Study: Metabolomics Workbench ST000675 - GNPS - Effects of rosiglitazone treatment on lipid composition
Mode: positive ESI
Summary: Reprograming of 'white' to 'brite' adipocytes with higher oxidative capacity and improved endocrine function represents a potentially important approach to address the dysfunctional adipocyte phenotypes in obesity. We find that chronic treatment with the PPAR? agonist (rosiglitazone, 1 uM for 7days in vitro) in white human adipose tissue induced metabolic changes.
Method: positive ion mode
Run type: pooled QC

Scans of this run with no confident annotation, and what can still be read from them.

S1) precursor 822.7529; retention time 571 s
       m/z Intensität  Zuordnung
    74.097         34
    88.113         33
   102.128        136
   184.074         14
   549.491         31 C35H65O4+
   551.493         31
   575.501         64
   577.522         24 C37H69O4+
   727.642          9
   771.605         28
   787.616         75
   805.672         95
   822.742       1000
Ion formula probably C51H100NO6+. Class: Glycerolipids. (p = 0.80)

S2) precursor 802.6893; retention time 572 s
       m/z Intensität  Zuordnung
   503.408         76 C32H55O4+
   505.420         56
   507.443         35 C32H59O4+
   522.524         39 C34H68NO2+
   528.414         34
   529.422         49
   545.452         25
   573.495         25
   577.515         26
   578.524         98
   579.527        123
   601.520        114 C39H69O4+
   785.659         43
   802.688       1000 C50H92NO6+ precursor
Ion formula probably C50H92NO6+. This scan alone may not settle the call. (p = 0.78)

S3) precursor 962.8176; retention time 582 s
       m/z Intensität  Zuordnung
    88.115        111
   601.499         16 C42H65O2+
   601.543          8
   603.541         25
   613.454          8
   651.535        218 C43H71O4+
   653.545          9
   653.559         21
   927.750         14
   927.807         20
   945.732         41
   945.762         12
   945.795         10 C62H105O6+ loss of NH3
   962.825       1000 C62H108NO6+ precursor
Ion formula probably C62H108NO6+. (p = 0.57)

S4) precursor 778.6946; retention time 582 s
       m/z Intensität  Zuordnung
   221.049         39
   473.333         51
   479.413         87 C30H55O4+
   481.423        182 C30H57O4+
   491.410         45 C31H55O4+
   505.428         94 C32H57O4+
   519.442         82 C33H59O4+
   521.453         77
   561.491         84 C36H65O4+
   575.503         61 C37H67O4+
   577.524         39 C37H69O4+
   589.519         50 C38H69O4+
   743.624        196
   778.690       1000 C48H92NO6+ precursor
Ion formula C48H92NO6+; adduct and structure open. Class: Glycerolipids. (p = 1.00)

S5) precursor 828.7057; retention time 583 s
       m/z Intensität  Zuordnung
   507.439         87 C32H59O4+
   509.449         81
   509.469        110
   529.392         43 C33H53O5+
   529.434         39
   555.449         88
   561.492        130 C36H65O4+
   571.473         67 C37H63O4+
   573.500         41
   597.488         53 C39H65O4+
   746.635        476 C46H84NO6+ loss of C6H10
   810.767        257
   811.654         71
   828.710       1000 C52H94NO6+ precursor
Ion formula probably C52H94NO6+. (p = 0.80)

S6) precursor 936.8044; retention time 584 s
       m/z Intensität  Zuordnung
    88.114         79
   339.292         81 C21H39O3+
   613.482         43 C39H65O5+
   615.495        107
   623.510         62
   625.519       1000 C41H69O4+
   649.514         57
   919.737        347
C60H106NO6+; most likely C60H102O6 as [M+NH4]+. No structure assigned. (p = 0.81)

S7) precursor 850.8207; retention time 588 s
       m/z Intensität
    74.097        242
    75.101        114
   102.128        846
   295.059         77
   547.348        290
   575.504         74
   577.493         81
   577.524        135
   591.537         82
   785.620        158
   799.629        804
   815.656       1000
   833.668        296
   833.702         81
Ion formula probably C54H108NO5+.

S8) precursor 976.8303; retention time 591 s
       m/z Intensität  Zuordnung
    83.086         22   C6H11+
    88.114         18
   100.112         69  C6H14N+
   597.494         43
   599.526         14 C36H71O6+
   600.496         22 C42H64O2+•
   916.663          9
   976.834       1000 C63H110NO6+ precursor
Ion formula probably C63H110NO6+. (p = 0.54).
Possible structures for C63H109NO6 [M+H]+ (probability): C=C(CCC(OCCC=CCC=CCC)OCCC=CCC=CCC)OCCCCCCN(CCCCC)CCCCCCCC(=O)CCC(OCCC=CCC=CCC)OCCC=CCC=CCC: 11%; something else: 89%

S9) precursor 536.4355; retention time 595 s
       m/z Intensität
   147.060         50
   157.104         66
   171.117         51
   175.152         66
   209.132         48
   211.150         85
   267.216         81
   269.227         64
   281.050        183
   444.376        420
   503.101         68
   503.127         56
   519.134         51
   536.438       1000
Fragments with one fitting formula: 171.117 C13H15+.

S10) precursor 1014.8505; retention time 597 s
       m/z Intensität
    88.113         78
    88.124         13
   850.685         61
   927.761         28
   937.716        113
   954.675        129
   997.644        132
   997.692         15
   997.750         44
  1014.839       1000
Ion formula probably C66H112NO6+.

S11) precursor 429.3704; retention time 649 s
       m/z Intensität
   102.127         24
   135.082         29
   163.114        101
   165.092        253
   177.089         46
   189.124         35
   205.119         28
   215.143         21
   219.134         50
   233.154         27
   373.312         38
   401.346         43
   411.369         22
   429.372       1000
Fragments with one fitting formula: 135.082 C9H11O+.

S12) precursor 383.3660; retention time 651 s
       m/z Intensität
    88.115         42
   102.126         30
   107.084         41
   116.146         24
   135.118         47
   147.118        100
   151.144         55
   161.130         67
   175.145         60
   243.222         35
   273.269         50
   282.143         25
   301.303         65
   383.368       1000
Fragments with one fitting formula: 147.118 C11H15+, 135.118 C10H15+.

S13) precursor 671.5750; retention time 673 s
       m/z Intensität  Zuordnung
   147.116         24
   303.232         36
   369.353        568  C27H45+
   370.355        737
   671.576       1000 C45H76NaO2+ precursor
Tentatively the lipid CE 18:2 (C45H76O2, [M+Na]+). (p = 0.53)

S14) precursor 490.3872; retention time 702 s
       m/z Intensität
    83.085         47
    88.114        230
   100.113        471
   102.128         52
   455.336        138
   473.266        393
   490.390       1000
Fragments with one fitting formula: 102.128 C6H16N+, 100.113 C6H14N+, 83.085 C6H11+.

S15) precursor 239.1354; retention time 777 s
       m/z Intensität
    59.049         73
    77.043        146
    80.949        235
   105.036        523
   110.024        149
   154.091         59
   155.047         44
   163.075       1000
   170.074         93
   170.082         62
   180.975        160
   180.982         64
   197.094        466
Fragments with one fitting formula: 59.049 C3H7O+.

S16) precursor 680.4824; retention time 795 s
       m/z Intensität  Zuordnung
   439.202         45 C26H32O4P+
   495.265        218 C30H40O4P+
   551.328        238 C34H48O4P+
   607.393        347 C38H56O4P+ loss of C4H11N
   663.452       1000 C42H64O4P+ loss of NH3
   680.474        203 C42H67NO4P+ precursor
Likely Tris(2,4-di-tert-butylphenyl)phosphate, CC(C)(C)c1ccc(OP(=O)(Oc2ccc(C(C)(C)C)cc2C(C)(C)C)Oc2ccc(C(C)(C)C)cc2C(C)(C)C)c(C(C)(C)C)c1 (C42H63O4P, [M+NH4]+). Class: Organic phosphoric acids and derivatives. (p = 0.73).
Possible structures for C42H63O4P [M+NH4]+ (probability): Tris(2,4-di-tert-butylphenyl)phosphate, CC(C)(C)c1ccc(OP(=O)(Oc2ccc(C(C)(C)C)cc2C(C)(C)C)Oc2ccc(C(C)(C)C)cc2C(C)(C)C)c(C(C)(C)C)c1: 73%; tris(3,5-ditert-butylphenyl) phosphate, CC(C)(C)c1cc(OP(=O)(Oc2cc(C(C)(C)C)cc(C(C)(C)C)c2)Oc2cc(C(C)(C)C)cc(C(C)(C)C)c2)cc(C(C)(C)C)c1: 4%; something else: 23%

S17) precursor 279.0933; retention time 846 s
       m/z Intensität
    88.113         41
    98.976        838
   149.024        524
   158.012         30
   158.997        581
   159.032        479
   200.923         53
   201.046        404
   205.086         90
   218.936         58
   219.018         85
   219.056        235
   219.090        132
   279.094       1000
Ion formula C18H16OP+; adduct and structure open. Some main peaks are unassigned, so the spectrum may be mixed.

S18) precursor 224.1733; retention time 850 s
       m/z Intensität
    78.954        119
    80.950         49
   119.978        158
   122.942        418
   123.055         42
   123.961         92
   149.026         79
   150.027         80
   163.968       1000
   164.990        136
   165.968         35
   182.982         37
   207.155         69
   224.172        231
Reads as inorganic or metal-containing ion. (p = 0.80)

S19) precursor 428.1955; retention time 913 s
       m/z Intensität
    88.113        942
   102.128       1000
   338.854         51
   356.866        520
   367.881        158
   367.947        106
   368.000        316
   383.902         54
Fragments with one fitting formula: 102.128 C6H16N+, 88.113 C5H14N+.

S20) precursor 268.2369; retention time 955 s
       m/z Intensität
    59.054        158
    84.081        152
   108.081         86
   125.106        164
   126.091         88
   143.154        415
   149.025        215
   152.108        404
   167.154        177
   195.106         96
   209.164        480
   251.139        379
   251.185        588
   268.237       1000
Mass differences fit C3H9N to 209.164. Fragments with one fitting formula: 167.154 C10H19N2+, 143.154 C8H19N2+, 108.081 C7H10N+, 84.081 C5H10N+. Commonly read as 84.081 (lysine or pipecolate immonium), though other structures fit.

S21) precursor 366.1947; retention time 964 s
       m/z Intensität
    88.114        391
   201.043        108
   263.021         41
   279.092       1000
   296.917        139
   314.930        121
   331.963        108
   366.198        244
Fragments with one fitting formula: 88.114 C5H14N+. Ranked ion formulas (unconfirmed): C16H32NO6S+, score 0.32.

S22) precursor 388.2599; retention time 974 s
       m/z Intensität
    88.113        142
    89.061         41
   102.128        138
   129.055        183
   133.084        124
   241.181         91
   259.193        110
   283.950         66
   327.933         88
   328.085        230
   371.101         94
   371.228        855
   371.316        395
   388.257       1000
Fragments with one fitting formula: 102.128 C6H16N+, 88.113 C5H14N+.

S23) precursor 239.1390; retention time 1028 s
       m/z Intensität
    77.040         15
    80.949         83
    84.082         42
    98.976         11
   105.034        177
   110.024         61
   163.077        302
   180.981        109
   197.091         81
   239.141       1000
Mass differences fit C3H6 to 197.091. Fragments with one fitting formula: 110.024 C5H4NO2+, 84.082 C5H10N+.

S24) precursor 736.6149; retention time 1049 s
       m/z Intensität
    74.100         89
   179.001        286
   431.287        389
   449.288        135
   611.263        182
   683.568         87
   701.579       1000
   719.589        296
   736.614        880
Mass differences fit NH3 to 719.589, H2O + NH3 to 701.579.

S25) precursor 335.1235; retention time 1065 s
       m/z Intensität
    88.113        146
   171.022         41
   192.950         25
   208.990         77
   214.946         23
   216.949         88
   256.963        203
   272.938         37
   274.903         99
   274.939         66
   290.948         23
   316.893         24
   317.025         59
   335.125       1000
Ion formula probably C19H20NaO4+. This ion alone may not settle the call.

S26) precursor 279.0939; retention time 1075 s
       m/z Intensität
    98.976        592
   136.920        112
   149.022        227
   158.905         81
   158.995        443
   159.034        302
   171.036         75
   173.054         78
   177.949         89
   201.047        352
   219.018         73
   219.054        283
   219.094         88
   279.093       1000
Ion formula C18H16OP+; adduct and structure open. Some main peaks are unassigned, so the spectrum may be mixed.

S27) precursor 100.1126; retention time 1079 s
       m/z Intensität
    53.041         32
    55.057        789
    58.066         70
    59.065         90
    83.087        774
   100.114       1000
Ion formula C6H14N+; adduct and structure open.

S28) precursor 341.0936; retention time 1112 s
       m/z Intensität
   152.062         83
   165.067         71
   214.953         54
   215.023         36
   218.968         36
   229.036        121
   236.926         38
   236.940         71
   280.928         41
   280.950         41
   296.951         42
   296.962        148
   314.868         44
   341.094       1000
Ion formula probably C19H18O4P+.

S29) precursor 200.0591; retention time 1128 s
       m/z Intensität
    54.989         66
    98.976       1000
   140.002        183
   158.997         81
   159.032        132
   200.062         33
Probably not a sample metabolite as such: calcium adduct ion, CaC7H14NO3+. (p = 0.58)

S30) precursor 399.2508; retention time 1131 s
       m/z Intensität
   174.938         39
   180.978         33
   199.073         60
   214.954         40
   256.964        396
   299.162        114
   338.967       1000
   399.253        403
Ion formula probably C18H40O7P+. Some main peaks are unassigned, so the spectrum may be mixed.
